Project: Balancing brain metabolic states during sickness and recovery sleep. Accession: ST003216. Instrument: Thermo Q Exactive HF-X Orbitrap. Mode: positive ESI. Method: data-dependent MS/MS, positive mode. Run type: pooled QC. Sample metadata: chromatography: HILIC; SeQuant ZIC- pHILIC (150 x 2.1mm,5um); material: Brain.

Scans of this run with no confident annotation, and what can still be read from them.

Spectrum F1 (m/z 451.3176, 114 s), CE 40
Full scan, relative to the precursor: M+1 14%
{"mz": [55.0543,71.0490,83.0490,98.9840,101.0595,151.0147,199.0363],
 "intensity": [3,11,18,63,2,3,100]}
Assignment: By mass alone: 83.0490 C5H7O+, 71.0490 C4H7O+. Ranked ion formulas (unconfirmed): C23H48O6P+ 0.83. Top candidate: [M+H]+ of C23H47O6P.

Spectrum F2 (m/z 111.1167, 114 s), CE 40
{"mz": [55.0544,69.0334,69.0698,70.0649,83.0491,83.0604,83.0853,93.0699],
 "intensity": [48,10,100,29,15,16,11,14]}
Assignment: Mass differences fit C3H6 to 69.0698, C4H8 to 55.0544. By mass alone: 83.0853 C6H11+, 69.0698 C5H9+, 55.0544 C4H7+. The spectrum may be mixed.

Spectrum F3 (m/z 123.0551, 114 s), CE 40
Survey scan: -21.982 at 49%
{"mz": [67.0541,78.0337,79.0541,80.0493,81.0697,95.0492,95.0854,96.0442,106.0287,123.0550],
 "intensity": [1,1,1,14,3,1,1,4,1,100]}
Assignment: Mass differences fit HCN to 96.0442, HNCO to 80.0493. Assigned ions: 96.0442 C5H6NO+, 80.0493 C5H6N+, 78.0337 C5H4N+. Likely Nicotinamide, NC(=O)c1cccnc1 or a close isomer (C6H6N2O, [M+H]+). Confidence 0.78.
Possible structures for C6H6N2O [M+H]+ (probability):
- Nicotinamide, NC(=O)c1cccnc1, p=46%
- none of these, p=54%

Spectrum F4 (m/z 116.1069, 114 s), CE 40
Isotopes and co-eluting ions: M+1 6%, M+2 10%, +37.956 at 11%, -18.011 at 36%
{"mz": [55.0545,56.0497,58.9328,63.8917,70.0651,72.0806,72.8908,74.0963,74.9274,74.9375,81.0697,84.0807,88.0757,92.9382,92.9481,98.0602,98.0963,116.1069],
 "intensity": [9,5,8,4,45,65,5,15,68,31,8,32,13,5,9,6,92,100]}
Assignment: Mass differences fit H2O to 98.0963, CH4O to 84.0807, C2H2O to 74.0963, C2H6O to 70.0651. By mass alone: 98.0963 C6H12N+, 84.0807 C5H10N+, 74.0963 C4H12N+, 72.0806 C4H10N+, 70.0651 C4H8N+. Commonly read as 84.0807 (lysine or pipecolate immonium), 70.0651 (proline immonium), though other structures fit.

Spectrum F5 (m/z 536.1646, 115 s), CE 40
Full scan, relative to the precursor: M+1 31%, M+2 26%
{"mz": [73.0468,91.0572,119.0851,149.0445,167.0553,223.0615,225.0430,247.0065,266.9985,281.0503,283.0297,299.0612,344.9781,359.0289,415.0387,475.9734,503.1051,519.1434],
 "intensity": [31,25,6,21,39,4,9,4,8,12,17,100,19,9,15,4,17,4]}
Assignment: By mass alone: 149.0445 C5H9O5+, 119.0851 C9H11+.

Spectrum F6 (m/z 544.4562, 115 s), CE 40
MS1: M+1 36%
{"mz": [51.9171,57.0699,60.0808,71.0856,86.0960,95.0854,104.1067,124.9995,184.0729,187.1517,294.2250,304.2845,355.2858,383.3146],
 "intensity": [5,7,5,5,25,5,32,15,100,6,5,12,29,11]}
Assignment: By mass alone: 104.1067 C5H14NO+, 95.0854 C7H11+, 86.0960 C5H12N+, 71.0856 C5H11+, 57.0699 C4H9+. Commonly read as 104.1067 (choline), though other structures fit.

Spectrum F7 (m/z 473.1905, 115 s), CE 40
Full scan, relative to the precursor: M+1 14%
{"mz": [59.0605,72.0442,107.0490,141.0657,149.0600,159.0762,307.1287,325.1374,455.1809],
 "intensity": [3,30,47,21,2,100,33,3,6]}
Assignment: Fragments: 307.1287 C15H19N2O5+, 159.0762 C6H11N2O3+, 107.0490 C7H7O+. Likely formula C24H28N2O8 ([M+H]+, ion C24H29N2O8+). Confidence 0.79.
Possible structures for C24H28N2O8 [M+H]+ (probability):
- O=C(CCc1ccc(O)cc1)OCCNC(=O)C(=O)NCCOC(=O)CCc1ccc(O)cc1 (in silico), p=20%
- none of these, p=80%

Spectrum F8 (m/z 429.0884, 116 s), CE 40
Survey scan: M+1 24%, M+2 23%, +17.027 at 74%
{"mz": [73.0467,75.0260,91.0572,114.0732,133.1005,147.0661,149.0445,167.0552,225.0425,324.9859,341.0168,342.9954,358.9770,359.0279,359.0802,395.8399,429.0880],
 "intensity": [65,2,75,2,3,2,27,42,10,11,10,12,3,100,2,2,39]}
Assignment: Reads as siloxane background ion. Confidence 0.95.

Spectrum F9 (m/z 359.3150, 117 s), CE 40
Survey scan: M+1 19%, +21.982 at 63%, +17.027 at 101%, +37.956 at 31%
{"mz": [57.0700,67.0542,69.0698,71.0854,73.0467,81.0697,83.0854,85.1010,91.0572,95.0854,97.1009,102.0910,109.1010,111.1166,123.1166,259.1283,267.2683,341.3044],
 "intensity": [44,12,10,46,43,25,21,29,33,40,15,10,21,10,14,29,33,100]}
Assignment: Mass differences fit H2O to 341.3044. Assigned ions: 341.3044 C21H41O3+, 71.0854 C5H11+. Likely the lipid MG 18:0 (C21H42O4, [M+H]+). Confidence 0.78.

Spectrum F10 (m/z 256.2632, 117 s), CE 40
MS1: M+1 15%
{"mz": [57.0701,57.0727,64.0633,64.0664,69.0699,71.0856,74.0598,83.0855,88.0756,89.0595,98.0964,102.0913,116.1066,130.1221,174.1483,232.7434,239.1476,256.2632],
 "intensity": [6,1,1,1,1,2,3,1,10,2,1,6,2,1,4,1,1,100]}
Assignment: Fragment formulas: 102.0913 C5H12NO+, 88.0756 C4H10NO+, 74.0598 C3H8NO+, 57.0701 C4H9+. Likely Palmitamide, CCCCCCCCCCCCCCCC(N)=O or a close isomer (C16H33NO, [M+H]+). Class: Fatty Acyls. Confidence 0.84.
Possible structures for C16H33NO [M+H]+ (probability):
- Palmitamide, CCCCCCCCCCCCCCCC(N)=O, p=84%
- none of these, p=16%

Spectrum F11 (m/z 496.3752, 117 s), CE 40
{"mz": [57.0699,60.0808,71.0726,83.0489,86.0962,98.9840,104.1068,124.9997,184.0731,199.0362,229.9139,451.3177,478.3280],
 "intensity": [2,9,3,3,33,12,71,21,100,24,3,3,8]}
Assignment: Fragment formulas: 199.0362 C5H12O6P+, 184.0731 C5H15NO4P+, 124.9997 C2H6O4P+, 104.1068 C5H14NO+, 98.9840 H4O4P+, 86.0962 C5H12N+. A weak lead: LPC O-17:0, C25H54NO6P, [M+H]+. Confidence 0.57. The spectrum may be mixed.

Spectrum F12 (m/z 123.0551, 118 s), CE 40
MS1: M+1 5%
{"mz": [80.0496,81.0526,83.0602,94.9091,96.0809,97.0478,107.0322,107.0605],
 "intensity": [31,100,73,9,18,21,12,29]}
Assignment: Mass differences fit HNCO to 80.0496. Likely formula C6H6N2O ([M+H]+, ion C6H7N2O+). Much of the strong signal is not assigned to this ion.

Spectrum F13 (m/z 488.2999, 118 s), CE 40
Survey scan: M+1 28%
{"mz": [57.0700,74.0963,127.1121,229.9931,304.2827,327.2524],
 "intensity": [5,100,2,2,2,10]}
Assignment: By mass alone: 74.0963 C4H12N+. Ranked ion formulas (unconfirmed): C28H42NO6+ 0.90.

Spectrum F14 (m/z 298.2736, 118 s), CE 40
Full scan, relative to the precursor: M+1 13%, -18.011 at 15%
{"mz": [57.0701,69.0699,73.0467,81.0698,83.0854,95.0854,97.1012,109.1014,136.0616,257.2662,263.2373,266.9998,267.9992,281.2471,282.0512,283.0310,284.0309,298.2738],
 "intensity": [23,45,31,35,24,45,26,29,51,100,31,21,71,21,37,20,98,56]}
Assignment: Mass differences fit NH3 to 281.2471, H2O + NH3 to 263.2373. Ion formula C18H36NO2+; adduct and structure open. A better scan would help confirm this.

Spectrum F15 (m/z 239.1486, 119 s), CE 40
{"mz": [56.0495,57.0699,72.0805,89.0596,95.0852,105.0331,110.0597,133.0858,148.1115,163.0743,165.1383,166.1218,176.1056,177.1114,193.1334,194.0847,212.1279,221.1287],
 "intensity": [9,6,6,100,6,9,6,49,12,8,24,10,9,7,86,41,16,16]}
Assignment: Assigned ions: 133.0858 C6H13O3+, 105.0331 C7H5O+, 89.0596 C4H9O2+. [M+H]+ of C10H22O6; a weak lead is pentaethylene glycol, OCCOCCOCCOCCOCCO or something close to it. The spectrum may be mixed.

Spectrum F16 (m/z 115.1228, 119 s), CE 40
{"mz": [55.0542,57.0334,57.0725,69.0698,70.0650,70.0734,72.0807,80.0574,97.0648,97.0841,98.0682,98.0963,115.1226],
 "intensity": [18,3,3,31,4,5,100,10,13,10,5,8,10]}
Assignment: Main product ions: 98.0963 C6H12N+, 72.0807 C4H10N+, 69.0698 C5H9+, 55.0542 C4H7+. Likely formula C6H14N2 ([M+H]+, ion C6H15N2+). Confidence 0.72. The spectrum may be mixed.

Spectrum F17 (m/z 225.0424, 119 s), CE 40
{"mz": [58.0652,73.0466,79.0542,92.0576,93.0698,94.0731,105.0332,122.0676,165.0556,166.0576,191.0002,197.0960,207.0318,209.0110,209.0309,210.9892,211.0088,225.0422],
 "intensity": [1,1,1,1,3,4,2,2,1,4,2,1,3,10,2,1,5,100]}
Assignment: Mass differences fit H2O to 207.0318. By mass alone: 93.0698 C7H9+, 79.0542 C6H7+. The spectrum may be mixed.

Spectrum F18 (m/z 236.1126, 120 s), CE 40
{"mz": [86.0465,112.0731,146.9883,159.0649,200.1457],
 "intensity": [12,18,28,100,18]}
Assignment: [M+NH4]+ of C9H14O6; a weak lead is triacetin, CC(=O)OCC(COC(C)=O)OC(C)=O or something close to it. Confidence 0.52.
Possible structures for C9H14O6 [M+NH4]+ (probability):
- triacetin, CC(=O)OCC(COC(C)=O)OC(C)=O, p=48%
- none of these, p=52%

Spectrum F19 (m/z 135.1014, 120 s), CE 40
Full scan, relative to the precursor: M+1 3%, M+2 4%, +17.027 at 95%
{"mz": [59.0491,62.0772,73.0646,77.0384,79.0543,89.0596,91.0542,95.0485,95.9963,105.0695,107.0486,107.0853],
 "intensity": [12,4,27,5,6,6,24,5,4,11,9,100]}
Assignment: Likely formula C6H14O3 ([M+H]+, ion C6H15O3+). Much of the strong signal is not assigned to this ion.

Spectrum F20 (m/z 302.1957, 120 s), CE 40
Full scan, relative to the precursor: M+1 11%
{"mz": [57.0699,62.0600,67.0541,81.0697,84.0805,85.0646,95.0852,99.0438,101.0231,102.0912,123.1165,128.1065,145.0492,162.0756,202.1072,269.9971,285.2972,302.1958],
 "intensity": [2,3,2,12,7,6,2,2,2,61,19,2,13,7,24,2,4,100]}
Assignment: Fragment formulas: 202.1072 C9H16NO4+, 102.0912 C5H12NO+. [M+H]+ of C15H27NO5; a weak lead is CC1(C)CC(OC(=O)CCC(=O)O)CC(C)(C)N1CCO or something close to it. Confidence 0.50.
Possible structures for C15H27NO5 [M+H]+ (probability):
- CC1(C)CC(O)CC(C)(C)N1CCOC(=O)CCC(=O)O, p=30%
- CC1(C)CC(OC(=O)CCC(=O)O)CC(C)(C)N1CCO, p=30%
- none of these, p=40%

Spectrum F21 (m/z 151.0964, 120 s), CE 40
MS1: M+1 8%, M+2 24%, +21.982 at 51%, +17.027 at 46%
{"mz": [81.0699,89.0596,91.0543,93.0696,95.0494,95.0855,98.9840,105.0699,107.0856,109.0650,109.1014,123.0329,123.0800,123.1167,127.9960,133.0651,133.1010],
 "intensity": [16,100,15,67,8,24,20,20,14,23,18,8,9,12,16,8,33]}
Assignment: Likely formula C6H14O4 ([M+H]+, ion C6H15O4+). Much of the strong signal is not assigned to this ion.

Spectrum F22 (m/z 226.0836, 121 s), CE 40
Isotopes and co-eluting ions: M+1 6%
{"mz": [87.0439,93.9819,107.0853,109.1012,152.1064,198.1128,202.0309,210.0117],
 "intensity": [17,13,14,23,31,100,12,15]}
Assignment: By mass alone: 107.0853 C8H11+, 87.0439 C4H7O2+.

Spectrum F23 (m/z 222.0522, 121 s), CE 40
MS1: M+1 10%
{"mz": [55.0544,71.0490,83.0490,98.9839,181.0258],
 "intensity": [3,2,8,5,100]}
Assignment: Tentative composition C7H13NO5P+. A better scan would help confirm this. Confidence 0.78.

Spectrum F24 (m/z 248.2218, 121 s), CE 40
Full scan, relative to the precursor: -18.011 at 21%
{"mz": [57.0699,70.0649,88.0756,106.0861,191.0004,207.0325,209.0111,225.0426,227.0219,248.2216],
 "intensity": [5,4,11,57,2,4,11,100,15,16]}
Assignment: Ion formula C13H30NO3+; adduct and structure open. A better scan would help confirm this. Much of the strong signal is not assigned to this ion.

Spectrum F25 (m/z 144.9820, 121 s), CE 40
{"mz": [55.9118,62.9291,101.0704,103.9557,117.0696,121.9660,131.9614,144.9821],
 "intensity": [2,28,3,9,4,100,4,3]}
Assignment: Reads as inorganic or metal-containing ion. Confidence 0.80.
